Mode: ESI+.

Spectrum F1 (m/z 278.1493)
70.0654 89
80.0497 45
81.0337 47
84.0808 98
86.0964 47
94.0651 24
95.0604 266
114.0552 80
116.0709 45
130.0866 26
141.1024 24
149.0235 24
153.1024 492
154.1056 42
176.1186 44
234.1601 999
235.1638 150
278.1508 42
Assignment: Formula candidates: C14H20N3O3+ (90% of fragment height). The first would be C14H19N3O3 as [M+H]+. Under C14H20N3O3+: main product ions: 234.1601 C13H20N3O+, 176.1186 C10H14N3+, 153.1024 C8H13N2O+, 116.0709 C5H10NO2+, 114.0552 C5H8NO2+, 95.0604 C5H7N2+, 86.0964 C5H12N+, 84.0808 C5H10N+, 81.0337 C5H5O+, 80.0497 C5H6N+, 70.0654 C4H8N+. Precursor loses CO2 to 234.1601. RT = 1.0 min

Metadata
Organism or sample type: Homo sapiens
Instrument: Q Exactive
Study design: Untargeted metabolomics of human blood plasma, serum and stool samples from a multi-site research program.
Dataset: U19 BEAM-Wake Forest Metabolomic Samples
